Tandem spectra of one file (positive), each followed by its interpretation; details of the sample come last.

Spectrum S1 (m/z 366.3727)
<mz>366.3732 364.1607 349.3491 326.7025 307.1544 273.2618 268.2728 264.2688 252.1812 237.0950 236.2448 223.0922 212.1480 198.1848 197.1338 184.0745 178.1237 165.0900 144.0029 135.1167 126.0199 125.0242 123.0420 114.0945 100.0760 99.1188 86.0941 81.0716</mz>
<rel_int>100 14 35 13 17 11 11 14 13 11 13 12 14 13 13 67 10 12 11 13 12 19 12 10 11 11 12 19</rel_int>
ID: Fragments with one fitting formula: 135.1167 C10H15+, 100.0760 C5H10NO+. No confident formula. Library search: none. Observed at 756 s.

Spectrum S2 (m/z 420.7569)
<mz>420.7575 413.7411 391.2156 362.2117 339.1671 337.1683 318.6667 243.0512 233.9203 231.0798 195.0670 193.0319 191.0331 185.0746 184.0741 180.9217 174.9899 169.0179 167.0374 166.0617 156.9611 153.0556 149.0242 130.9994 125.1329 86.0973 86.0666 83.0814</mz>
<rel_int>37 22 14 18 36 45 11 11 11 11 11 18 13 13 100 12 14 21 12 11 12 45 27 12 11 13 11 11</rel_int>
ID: Fragments with one fitting formula: 125.1329 C9H17+. No confident formula. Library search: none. Observed at 758 s.

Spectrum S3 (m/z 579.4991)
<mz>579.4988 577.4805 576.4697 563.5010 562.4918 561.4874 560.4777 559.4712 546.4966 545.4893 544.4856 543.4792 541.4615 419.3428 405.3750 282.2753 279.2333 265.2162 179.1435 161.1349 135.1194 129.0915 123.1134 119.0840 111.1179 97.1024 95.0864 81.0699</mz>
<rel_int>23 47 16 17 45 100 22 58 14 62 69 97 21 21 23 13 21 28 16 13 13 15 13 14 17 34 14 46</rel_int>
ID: Likely formula C36H66O5 ([M+H]+, ion C36H67O5+). Observed at 759 s.

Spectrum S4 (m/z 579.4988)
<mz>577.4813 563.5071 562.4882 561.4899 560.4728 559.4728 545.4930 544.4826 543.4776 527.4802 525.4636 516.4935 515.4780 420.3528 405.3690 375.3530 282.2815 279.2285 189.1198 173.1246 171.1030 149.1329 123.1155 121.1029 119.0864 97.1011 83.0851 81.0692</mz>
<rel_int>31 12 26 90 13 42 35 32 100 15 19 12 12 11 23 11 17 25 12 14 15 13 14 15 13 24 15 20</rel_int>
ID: Ion formula C36H67O5+; adduct and structure open. Observed at 760 s.

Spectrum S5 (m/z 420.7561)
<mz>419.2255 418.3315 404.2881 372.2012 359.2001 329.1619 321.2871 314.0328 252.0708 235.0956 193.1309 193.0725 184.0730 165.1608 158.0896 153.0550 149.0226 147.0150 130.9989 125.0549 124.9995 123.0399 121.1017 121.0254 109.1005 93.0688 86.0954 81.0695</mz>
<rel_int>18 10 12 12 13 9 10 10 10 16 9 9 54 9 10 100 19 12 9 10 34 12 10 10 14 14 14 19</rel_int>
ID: Fragments with one fitting formula: 153.0550 C8H9O3+, 121.1017 C9H13+, 81.0695 C6H9+. No confident formula. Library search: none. Observed at 761 s.

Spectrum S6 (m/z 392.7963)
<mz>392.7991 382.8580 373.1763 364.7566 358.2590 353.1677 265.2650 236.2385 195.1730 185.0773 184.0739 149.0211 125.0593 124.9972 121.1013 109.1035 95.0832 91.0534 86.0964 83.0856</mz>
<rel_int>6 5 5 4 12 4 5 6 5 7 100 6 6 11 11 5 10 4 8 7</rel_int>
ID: Fragments with one fitting formula: 125.0593 C7H9O2+, 121.1013 C9H13+, 86.0964 C5H12N+, 83.0856 C6H11+. No confident formula. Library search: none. Observed at 762 s.

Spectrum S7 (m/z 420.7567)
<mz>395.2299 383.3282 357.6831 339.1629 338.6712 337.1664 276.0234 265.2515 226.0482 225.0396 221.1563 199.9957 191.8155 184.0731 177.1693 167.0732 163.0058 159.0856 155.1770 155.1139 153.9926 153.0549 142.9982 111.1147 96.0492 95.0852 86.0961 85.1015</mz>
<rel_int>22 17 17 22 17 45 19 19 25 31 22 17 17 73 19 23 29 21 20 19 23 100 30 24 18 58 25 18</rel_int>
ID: Fragments with one fitting formula: 153.0549 C8H9O3+, 95.0852 C7H11+, 86.0961 C5H12N+, 85.1015 C6H13+. No confident formula. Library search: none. Observed at 764 s.

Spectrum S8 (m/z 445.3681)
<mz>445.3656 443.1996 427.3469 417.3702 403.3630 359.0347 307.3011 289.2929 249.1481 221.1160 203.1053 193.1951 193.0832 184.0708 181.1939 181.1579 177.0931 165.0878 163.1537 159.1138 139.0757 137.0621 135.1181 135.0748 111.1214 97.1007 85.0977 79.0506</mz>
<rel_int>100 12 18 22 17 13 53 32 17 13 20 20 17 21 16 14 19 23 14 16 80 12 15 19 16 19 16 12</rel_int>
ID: Best ion formula, uncertain: C29H49O3+. Observed at 764 s.

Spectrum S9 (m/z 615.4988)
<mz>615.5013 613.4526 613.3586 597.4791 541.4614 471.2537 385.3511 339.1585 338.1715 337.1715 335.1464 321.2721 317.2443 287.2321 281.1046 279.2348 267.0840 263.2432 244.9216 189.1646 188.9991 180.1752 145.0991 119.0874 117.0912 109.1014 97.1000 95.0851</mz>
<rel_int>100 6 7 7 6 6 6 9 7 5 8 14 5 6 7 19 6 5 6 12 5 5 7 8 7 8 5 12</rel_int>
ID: Fragments with one fitting formula: 117.0912 C6H13O2+, 109.1014 C8H13+, 95.0851 C7H11+. No confident formula. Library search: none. Observed at 765 s.

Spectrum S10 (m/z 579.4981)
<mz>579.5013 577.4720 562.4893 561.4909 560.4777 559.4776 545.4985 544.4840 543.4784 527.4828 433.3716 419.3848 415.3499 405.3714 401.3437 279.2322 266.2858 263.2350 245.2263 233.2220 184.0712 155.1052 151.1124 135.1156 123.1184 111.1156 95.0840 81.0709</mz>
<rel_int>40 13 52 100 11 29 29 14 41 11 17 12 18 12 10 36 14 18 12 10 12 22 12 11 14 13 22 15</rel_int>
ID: Ion formula C36H67O5+; adduct and structure open. Observed at 765 s.

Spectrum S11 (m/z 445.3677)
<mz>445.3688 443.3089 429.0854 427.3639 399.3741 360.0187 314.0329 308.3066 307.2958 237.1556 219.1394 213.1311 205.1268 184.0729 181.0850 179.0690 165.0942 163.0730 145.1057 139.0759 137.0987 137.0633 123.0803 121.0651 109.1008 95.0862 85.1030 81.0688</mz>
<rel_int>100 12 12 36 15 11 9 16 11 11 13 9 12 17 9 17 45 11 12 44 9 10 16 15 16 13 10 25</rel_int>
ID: Fragments with one fitting formula: 139.0759 C8H11O2+, 123.0803 C8H11O+, 121.0651 C8H9O+, 109.1008 C8H13+. No confident formula. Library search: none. Observed at 766 s.

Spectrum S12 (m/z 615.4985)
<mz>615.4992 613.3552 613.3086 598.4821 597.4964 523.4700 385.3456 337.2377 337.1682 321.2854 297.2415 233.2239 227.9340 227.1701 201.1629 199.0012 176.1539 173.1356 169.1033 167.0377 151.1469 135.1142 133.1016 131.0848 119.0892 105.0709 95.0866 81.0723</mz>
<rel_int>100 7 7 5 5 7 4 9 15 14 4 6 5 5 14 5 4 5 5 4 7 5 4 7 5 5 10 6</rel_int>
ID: Best ion formula, uncertain: C39H67O5+. Observed at 766 s.

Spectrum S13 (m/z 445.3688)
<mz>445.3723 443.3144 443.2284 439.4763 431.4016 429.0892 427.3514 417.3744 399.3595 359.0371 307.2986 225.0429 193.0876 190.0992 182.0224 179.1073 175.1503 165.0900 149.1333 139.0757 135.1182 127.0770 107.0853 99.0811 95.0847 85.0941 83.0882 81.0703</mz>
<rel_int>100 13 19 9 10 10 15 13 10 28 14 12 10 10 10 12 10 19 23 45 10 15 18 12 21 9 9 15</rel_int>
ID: Neutral losses: CO to 417.3744. Fragments with one fitting formula: 139.0757 C8H11O2+, 107.0853 C8H11+, 81.0703 C6H9+. No confident formula. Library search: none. Observed at 767 s.

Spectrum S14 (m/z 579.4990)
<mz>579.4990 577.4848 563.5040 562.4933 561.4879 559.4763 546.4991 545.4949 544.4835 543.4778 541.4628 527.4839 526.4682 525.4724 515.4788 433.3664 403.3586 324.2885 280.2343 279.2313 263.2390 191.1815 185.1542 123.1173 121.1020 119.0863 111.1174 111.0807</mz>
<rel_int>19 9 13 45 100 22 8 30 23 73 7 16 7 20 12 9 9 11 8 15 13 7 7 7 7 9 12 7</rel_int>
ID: Likely formula C36H66O5 ([M+H]+, ion C36H67O5+). Observed at 767 s.

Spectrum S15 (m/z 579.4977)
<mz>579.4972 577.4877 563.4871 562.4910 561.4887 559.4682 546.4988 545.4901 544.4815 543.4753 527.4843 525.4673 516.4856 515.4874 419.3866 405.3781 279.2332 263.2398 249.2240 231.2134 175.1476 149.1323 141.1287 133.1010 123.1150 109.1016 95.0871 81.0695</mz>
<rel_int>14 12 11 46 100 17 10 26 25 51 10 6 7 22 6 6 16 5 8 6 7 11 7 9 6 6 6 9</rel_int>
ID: Ion formula C36H67O5+; adduct and structure open. A better scan would help confirm this. Observed at 768 s.

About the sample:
Sample origin: Homo sapiens
MS platform: maXis 4G
Preparation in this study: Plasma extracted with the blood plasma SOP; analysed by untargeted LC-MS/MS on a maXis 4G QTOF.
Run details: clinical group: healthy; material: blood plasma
Dataset: Nobel twin study blood plasma
Keywords: blood, serum, twins, NAFLD, Cirrhosis
